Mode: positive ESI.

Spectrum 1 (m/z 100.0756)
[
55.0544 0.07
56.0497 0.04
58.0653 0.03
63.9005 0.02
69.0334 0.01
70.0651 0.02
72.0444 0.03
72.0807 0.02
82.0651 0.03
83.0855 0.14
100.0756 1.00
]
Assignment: The ion is C5H10NO+. tR 638 s.
Peak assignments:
  55.0544 = C4H7+
  56.0497 = C3H6N+
  58.0653 = C3H8N+
  69.0334 = C4H5O+
  70.0651 = C4H8N+
  72.0444 = C3H6NO+
  72.0807 = C4H10N+
  82.0651 = C5H8N+
  100.0756 = C5H10NO+ (precursor)

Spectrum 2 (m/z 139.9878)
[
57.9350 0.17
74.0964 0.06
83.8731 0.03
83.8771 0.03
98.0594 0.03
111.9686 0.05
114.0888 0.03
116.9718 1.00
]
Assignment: Likely inorganic or metal-containing ion. tR 370 s.

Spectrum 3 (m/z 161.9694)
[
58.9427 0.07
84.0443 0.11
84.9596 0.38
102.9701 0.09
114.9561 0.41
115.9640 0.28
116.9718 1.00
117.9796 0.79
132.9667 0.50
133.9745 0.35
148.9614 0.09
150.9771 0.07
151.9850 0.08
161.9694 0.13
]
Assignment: Likely inorganic or metal-containing ion. tR 318 s.

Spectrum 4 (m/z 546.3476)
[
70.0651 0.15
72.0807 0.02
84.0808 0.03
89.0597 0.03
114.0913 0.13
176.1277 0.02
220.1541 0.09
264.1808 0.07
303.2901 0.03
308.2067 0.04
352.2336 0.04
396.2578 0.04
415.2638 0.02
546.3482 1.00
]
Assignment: C24H52NO12+; most likely C24H51NO12 as [M+H]+. No structure assigned. tR 408 s.
Peak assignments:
  70.0651 = C4H8N+
  72.0807 = C4H10N+
  84.0808 = C5H10N+
  89.0597 = C4H9O2+
  114.0913 = C6H12NO+
  176.1277 = C8H18NO3+
  220.1541 = C10H22NO4+
  264.1808 = C12H26NO5+
  303.2901 = C18H39O3+
  308.2067 = C14H30NO6+
  352.2336 = C16H34NO7+
  396.2578 = C18H38NO8+
  546.3482 = C24H52NO12+ (precursor)
Ranked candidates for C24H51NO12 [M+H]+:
  16% OCCOCCOCCOCCOCCOCCNCCOCCOCCOCCOCCOCCO
  8% OCCOCCOCCOCCNCCOCCOCCOCCOCCOCCOCCOCCO
  4% OCCOCCOCCOCCOCCNCCOCCOCCOCCOCCOCCOCCO
  72% something else

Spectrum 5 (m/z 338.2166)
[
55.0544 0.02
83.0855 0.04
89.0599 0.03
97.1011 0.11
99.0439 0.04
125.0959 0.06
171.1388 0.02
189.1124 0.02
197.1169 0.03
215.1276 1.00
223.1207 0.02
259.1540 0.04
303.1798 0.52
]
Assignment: C15H32NO7+; most likely C15H28O7 as [M+NH4]+. No structure assigned. Much of the strong signal is not assigned to this ion. tR 544 s.

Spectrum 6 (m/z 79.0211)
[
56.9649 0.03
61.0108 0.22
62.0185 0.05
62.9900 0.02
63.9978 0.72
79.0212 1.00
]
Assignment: Likely Dimethyl sulfoxide, C[S+](C)[O-] (C2H6OS, [M+H]+). tR 318 s.
Peak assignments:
  61.0108 = C2H5S+
  79.0212 = C2H7OS+ (precursor)
Ranked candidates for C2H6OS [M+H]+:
  78% Dimethyl sulfoxide, C[S+](C)[O-]
  22% something else

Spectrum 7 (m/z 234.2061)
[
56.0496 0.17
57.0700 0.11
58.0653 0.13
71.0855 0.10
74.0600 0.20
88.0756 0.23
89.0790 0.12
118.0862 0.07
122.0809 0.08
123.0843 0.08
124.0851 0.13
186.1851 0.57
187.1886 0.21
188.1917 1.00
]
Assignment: Ion formula probably C12H28NO3+. tR 520 s.
Peak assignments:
  56.0496 = C3H6N+
  57.0700 = C4H9+
  58.0653 = C3H8N+
  71.0855 = C5H11+
  74.0600 = C3H8NO+
  88.0756 = C4H10NO+
  118.0862 = C5H12NO2+
  122.0809 = C4H12NO3+
  186.1851 = C11H24NO+

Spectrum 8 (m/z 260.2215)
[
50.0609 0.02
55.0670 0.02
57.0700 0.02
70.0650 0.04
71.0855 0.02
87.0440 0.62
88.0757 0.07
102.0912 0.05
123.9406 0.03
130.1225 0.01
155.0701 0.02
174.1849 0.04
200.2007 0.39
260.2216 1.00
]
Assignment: C14H30NO3+; most likely C14H29NO3 as [M+H]+. No structure assigned. tR 548 s.
Peak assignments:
  70.0650 = C4H8N+
  87.0440 = C4H7O2+
  88.0757 = C4H10NO+
  102.0912 = C5H12NO+
  174.1849 = C10H24NO+
  200.2007 = C12H26NO+
  260.2216 = C14H30NO3+ (precursor)
Ranked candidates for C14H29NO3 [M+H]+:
  15% CCCCCCCCN(CCO)CCOC(C)=O (in silico)
  85% something else

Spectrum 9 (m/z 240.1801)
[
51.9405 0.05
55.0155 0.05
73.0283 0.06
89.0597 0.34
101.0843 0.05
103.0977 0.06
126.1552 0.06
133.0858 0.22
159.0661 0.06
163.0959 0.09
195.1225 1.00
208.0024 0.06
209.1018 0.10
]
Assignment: Ion formula probably C10H26NO5+. The call may need more than this one scan. tR 361 s.
Peak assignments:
  73.0283 = C3H5O2+
  89.0597 = C4H9O2+
  163.0959 = C7H15O4+
  195.1225 = C8H19O5+
Ranked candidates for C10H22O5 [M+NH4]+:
  36% 3,6,9,12-Tetraoxatetradecan-1-ol, CCOCCOCCOCCOCCO
  64% something else

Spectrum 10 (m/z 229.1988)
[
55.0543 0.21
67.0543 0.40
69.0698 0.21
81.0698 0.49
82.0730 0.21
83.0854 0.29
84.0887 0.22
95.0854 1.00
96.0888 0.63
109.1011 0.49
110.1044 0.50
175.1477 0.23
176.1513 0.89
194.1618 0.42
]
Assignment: The ion is C13H26NO2+. The selected precursor is its M+1 isotope peak. tR 661 s.

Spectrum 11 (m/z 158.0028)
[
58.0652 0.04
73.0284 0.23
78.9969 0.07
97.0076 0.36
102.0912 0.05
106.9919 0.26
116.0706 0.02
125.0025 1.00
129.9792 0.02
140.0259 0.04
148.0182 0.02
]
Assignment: Formula: undetermined. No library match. tR 339 s.

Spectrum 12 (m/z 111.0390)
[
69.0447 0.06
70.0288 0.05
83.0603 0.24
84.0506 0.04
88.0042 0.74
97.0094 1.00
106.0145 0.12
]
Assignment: Formula: undetermined. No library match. tR 367 s.

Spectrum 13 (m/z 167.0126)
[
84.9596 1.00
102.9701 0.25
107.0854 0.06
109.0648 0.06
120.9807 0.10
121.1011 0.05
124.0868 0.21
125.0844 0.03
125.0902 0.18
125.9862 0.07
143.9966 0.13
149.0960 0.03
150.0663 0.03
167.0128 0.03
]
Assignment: Likely inorganic or metal-containing ion. tR 677 s.

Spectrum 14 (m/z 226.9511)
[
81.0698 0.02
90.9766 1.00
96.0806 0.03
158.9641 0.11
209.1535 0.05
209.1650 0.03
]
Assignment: Probably not a sample metabolite as such: salt cluster ion, C3HO4F3Na3+. tR 642 s.

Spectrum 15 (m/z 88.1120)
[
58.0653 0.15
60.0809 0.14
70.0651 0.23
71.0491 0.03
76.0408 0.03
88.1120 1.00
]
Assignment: C5H14N+; most likely C5H13N as [M+H]+. No structure assigned. tR 635 s.
Peak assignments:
  58.0653 = C3H8N+
  60.0809 = C3H10N+
  88.1120 = C5H14N+ (precursor)
Ranked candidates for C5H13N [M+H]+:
  6% N-ethylpropan-1-amine, CCCNCC
  6% N-ethylpropan-2-amine, CCNC(C)C
  6% Isoamylamine, CC(C)CCN
  5% Pentylamine, CCCCCN
  4% N,N-dimethylpropan-1-amine, CCCN(C)C
  73% something else

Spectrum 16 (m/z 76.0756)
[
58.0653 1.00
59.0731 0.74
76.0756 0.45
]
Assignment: Likely Trimethylamine N-oxide, C[N+](C)(C)[O-] or a close isomer (C3H9NO, [M+H]+). tR 605 s.
Peak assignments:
  58.0653 = C3H8N+
  76.0756 = C3H10NO+ (precursor)
Ranked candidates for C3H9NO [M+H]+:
  45% Trimethylamine N-oxide, C[N+](C)(C)[O-]
  55% something else

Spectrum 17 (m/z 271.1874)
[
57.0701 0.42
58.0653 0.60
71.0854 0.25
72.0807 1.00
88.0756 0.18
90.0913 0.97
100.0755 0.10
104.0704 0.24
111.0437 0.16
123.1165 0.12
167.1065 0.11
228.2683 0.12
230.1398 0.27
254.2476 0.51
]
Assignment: The ion is C13H28NaO4+. Another ion of the same compound would help confirm this. Much of the strong signal is not assigned to this ion. tR 692 s.

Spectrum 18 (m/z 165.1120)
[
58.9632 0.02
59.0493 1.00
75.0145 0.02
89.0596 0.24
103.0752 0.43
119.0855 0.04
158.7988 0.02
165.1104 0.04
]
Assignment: Likely Triethylene glycol monomethyl ether, COCCOCCOCCO (C7H16O4, [M+H]+). tR 378 s.
Peak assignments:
  59.0493 = C3H7O+
  89.0596 = C4H9O2+
  103.0752 = C5H11O2+ from *CCOCCOC
  165.1104 = C7H17O4+ (precursor)
Ranked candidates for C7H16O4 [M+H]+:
  75% Triethylene glycol monomethyl ether, COCCOCCOCCO
  25% something else

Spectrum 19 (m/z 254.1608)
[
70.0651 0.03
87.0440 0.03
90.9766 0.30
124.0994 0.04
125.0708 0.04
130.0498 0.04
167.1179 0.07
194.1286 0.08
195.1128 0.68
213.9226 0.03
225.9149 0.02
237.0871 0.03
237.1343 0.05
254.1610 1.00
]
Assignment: Tentatively Verpacamide A, NC(N)=NCCCC1NC(=O)C2CCCN2C1=O or a related isomer (C11H19N5O2, [M+H]+). Likely class: Carboxylic acids and derivatives. tR 332 s.
Peak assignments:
  70.0651 = C4H8N+
  87.0440 = C4H7O2+
  125.0708 = C6H9N2O+
  167.1179 = C9H15N2O+
  194.1286 = C10H16N3O+
  195.1128 = C10H15N2O2+
  237.1343 = C11H17N4O2+
  254.1610 = C11H20N5O2+ (precursor)
Ranked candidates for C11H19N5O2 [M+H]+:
  56% Verpacamide A, NC(N)=NCCCC1NC(=O)C2CCCN2C1=O
  44% something else

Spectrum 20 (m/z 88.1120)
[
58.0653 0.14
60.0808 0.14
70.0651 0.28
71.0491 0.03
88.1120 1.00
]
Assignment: C5H14N+; most likely C5H13N as [M+H]+. No structure assigned. tR 682 s.
Peak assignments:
  58.0653 = C3H8N+
  60.0808 = C3H10N+
  88.1120 = C5H14N+ (precursor)
Ranked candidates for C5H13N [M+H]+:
  6% N-ethylpropan-1-amine, CCCNCC
  6% N-ethylpropan-2-amine, CCNC(C)C
  6% Isoamylamine, CC(C)CCN
  5% Pentylamine, CCCCCN
  4% N,N-dimethylpropan-1-amine, CCCN(C)C
  73% something else

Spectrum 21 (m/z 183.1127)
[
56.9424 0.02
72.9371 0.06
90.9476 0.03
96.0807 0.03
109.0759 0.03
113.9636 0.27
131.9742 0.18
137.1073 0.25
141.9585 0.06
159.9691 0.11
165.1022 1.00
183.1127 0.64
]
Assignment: The ion is C9H15N2O2+. This scan alone may not settle the call. tR 347 s.
Peak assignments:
  137.1073 = C8H13N2+
  165.1022 = C9H13N2O+
  183.1127 = C9H15N2O2+ (precursor)

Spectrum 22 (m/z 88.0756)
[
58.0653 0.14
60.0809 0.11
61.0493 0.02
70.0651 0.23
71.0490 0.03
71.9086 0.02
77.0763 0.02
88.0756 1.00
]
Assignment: Ion formula probably C4H10NO+. The call may need more than this one scan. tR 722 s.
Peak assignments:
  58.0653 = C3H8N+
  60.0809 = C3H10N+
  70.0651 = C4H8N+
  71.0490 = C4H7O+
  88.0756 = C4H10NO+ (precursor)
Ranked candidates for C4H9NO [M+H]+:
  9% 3-aminobutan-2-one, CC(=O)C(C)N
  4% Isobutyramide, CC(C)C(N)=O
  87% something else

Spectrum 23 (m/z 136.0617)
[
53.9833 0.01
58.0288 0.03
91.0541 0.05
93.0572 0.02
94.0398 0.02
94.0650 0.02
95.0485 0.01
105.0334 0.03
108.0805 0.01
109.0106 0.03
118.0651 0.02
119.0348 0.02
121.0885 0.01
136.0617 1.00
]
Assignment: The ion is C5H6N5+. tR 338 s.

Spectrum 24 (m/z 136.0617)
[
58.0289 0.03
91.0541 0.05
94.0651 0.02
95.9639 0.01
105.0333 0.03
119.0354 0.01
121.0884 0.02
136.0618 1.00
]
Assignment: The ion is C5H6N5+. tR 393 s.

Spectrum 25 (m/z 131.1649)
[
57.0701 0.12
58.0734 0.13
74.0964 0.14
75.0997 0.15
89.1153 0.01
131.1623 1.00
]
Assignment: Low-mass fragments fit 74.0964 C4H12N+. Formula: undetermined. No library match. tR 433 s.

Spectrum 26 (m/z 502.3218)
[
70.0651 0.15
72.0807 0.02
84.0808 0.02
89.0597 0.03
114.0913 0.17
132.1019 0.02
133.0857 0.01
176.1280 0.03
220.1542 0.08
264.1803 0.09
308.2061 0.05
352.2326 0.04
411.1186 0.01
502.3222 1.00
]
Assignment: Ion formula probably C22H48NO11+. tR 399 s.
Peak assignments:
  70.0651 = C4H8N+
  72.0807 = C4H10N+
  84.0808 = C5H10N+
  89.0597 = C4H9O2+
  114.0913 = C6H12NO+
  132.1019 = C6H14NO2+
  133.0857 = C6H13O3+
  176.1280 = C8H18NO3+
  220.1542 = C10H22NO4+
  264.1803 = C12H26NO5+
  308.2061 = C14H30NO6+
  352.2326 = C16H34NO7+
  502.3222 = C22H48NO11+ (precursor)
Ranked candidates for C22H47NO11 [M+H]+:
  9% OCCOCCOCCOCCNCCOCCOCCOCCOCCOCCOCCO
  7% OCCOCCOCCOCCOCCNCCOCCOCCOCCOCCOCCO
  3% OCCOCCOCCOCCOCCN(CCO)CCOCCOCCOCCOCCO (in silico)
  3% OCCOCCOCCOCCN(CCOCCOCCO)CCOCCOCCOCCO (in silico)
  78% something else

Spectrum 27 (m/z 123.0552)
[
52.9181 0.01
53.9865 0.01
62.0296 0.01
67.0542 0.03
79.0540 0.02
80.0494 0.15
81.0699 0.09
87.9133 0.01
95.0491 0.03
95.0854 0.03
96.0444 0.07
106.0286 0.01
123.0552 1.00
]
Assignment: Tentatively Nicotinamide, NC(=O)c1cccnc1 or a related isomer (C6H6N2O, [M+H]+). tR 328 s.
Peak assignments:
  67.0542 = C5H7+
  80.0494 = C5H6N+
  96.0444 = C5H6NO+
  106.0286 = C6H4NO+
  123.0552 = C6H7N2O+ (precursor)
Ranked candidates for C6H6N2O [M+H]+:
  40% Nicotinamide, NC(=O)c1cccnc1
  60% something else

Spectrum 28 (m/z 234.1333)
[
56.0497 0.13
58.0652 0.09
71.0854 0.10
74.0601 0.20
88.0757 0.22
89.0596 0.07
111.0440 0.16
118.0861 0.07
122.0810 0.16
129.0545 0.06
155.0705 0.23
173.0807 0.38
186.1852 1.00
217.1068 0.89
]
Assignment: The ion is C10H20NO5+. tR 518 s.
Peak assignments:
  71.0854 = C5H11+
  89.0596 = C4H9O2+
  111.0440 = C6H7O2+
  129.0545 = C6H9O3+
  155.0705 = C8H11O3+
  173.0807 = C8H13O4+
  217.1068 = C10H17O5+

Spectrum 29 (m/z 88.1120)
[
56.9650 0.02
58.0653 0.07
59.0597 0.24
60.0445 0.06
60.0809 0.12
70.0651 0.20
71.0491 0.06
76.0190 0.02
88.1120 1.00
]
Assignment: C5H14N+; most likely C5H13N as [M+H]+. No structure assigned. tR 319 s.

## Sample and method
Species: Komagataella phaffii
Mass spectrometer: Q Exactive HF
Sample: method: reverse phase, positive mode, DDA, Q Exactive HF
Dataset: Komagataella phaffii metabolites RP ACN
